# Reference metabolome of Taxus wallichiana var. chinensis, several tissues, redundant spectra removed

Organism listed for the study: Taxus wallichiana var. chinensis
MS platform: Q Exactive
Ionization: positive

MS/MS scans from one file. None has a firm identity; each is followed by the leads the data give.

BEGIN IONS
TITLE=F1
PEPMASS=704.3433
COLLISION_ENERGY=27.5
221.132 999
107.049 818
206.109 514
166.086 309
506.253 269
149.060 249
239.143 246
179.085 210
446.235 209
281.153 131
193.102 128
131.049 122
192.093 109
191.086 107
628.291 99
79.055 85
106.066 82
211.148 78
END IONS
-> C40H50NO10+; most likely C40H49NO10 as [M+H]+. No structure assigned. Class: Prenol lipids. (p = 0.85).
Annotated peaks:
- 79.055 C6H7+
- 106.066 C7H8N+
- 107.049 C7H7O+
- 131.049 C9H7O+
- 149.060 C9H9O2+
- 166.086 C9H12NO2+
- 179.085 C14H11+
- 191.086 C15H11+
- 192.093 C15H12+•
- 193.102 C15H13+
- 206.109 C16H14+•
- 211.148 C16H19+
- 221.132 C17H17+
- 239.143 C17H19O+
- 506.253 C30H36NO6+
- 628.291 C37H42NO8+

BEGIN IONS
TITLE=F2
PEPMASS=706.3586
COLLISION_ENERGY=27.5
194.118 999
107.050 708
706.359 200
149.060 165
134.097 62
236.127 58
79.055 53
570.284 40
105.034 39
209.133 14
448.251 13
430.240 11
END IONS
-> Fragments with one fitting formula: 134.097 C9H12N+, 107.050 C7H7O+. No confident formula. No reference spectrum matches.

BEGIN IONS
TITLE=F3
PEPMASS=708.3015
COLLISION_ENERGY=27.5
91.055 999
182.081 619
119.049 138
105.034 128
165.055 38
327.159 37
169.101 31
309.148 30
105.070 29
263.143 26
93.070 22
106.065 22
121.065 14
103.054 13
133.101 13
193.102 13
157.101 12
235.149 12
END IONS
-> [M+H]+ of C38H45NO12; a weak lead is CC(=O)OC12COC1CC(O)C1(C)C(=O)C(O)C3=C(C)C(OC(=O)C(O)C(N)c4ccccc4)CC(O)(C(OC(=O)c4ccccc4)C21)C3(C)C or something close to it. Class: Prenol lipids. (p = 0.52).
Chance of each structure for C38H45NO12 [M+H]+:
- 0.34 CC(=O)OC12COC1CC(O)C1(C)C(=O)C(O)C3=C(C)C(OC(=O)C(O)C(N)c4ccccc4)CC(O)(C(OC(=O)c4ccccc4)C21)C3(C)C
- 0.09 CC(=O)OC1C(=O)C2(C)C(O)CC3OCC3(O)C2C(OC(=O)c2ccccc2)C2(O)CC(OC(=O)C(O)C(N)c3ccccc3)C(C)=C1C2(C)C
- 0.57 none of these
Annotated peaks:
- 91.055 C7H7+
- 105.034 C7H5O+
- 119.049 C8H7O+
- 182.081 C9H12NO3+

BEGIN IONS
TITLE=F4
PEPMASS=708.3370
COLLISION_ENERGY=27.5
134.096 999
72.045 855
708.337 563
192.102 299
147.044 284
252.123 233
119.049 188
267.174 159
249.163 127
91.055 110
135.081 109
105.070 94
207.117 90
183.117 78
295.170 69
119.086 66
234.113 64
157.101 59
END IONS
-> Fragments with one fitting formula: 157.101 C12H13+, 135.081 C9H11O+, 134.096 C9H12N+, 119.086 C9H11+, 105.070 C8H9+, 91.055 C7H7+. No confident formula. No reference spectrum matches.

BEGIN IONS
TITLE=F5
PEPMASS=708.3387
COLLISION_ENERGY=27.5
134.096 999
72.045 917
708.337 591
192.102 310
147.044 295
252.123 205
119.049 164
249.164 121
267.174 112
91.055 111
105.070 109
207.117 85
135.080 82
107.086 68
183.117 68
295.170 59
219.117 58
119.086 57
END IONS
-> Fragments with one fitting formula: 135.080 C9H11O+, 134.096 C9H12N+, 119.086 C9H11+, 107.086 C8H11+, 105.070 C8H9+. No confident formula. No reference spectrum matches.

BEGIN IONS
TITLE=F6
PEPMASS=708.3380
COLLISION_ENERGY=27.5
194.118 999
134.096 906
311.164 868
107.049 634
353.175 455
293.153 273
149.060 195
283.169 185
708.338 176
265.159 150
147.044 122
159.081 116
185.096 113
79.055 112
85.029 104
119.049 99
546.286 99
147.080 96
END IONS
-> Fragments with one fitting formula: 134.096 C9H12N+, 107.049 C7H7O+, 79.055 C6H7+. Formula candidates: C39H50NO11+ (score 0.48, explains 93%). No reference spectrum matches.

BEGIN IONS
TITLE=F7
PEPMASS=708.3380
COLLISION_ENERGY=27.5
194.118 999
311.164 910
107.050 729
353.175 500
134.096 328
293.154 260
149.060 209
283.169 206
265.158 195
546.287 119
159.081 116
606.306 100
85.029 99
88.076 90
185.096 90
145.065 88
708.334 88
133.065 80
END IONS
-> Losses from the precursor: C6H10O5 to 546.287. Formula candidates: C39H50NO11+ (score 0.56, explains 90%). The first would be C39H49NO11 as [M+H]+. Under C39H50NO11+: main product ions: 606.306 C35H44NO8+, 546.287 C33H40NO6+, 353.175 C22H25O4+, 311.164 C20H23O3+, 293.154 C20H21O2+, 283.169 C19H23O2+, 265.158 C19H21O+, 194.118 C11H16NO2+, 185.096 C13H13O+, 159.081 C11H11O+, 149.060 C9H9O2+, 145.065 C10H9O+, 134.096 C9H12N+, 133.065 C9H9O+, 107.050 C7H7O+, 88.076 C4H10NO+, 85.029 C4H5O2+. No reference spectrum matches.

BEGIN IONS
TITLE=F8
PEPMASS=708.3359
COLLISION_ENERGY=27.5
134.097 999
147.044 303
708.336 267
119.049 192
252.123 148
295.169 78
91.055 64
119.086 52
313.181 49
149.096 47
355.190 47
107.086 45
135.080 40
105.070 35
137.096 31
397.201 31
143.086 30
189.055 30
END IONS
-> C39H50NO11+; most likely C39H49NO11 as [M+H]+. No structure assigned. (p = 0.89).
Chance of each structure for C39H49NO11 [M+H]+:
- 0.10 C=C1C(OC(=O)C(OC(C)=O)C(c2ccccc2)N(C)C)C=CC2(C)C(OC(C)=O)C(OC(C)=O)C3=C(C)C(=O)CC(C(OC(C)=O)C12)C3(C)C (in silico)
- 0.90 none of these
Annotated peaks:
- 91.055 C7H7+
- 107.086 C8H11+
- 119.049 C8H7O+
- 119.086 C9H11+
- 134.097 C9H12N+
- 135.080 C9H11O+
- 147.044 C9H7O2+
- 149.096 C10H13O+
- 252.123 C13H18NO4+
- 295.169 C20H23O2+
- 313.181 C20H25O3+
- 355.190 C22H27O4+
- 708.336 precursor
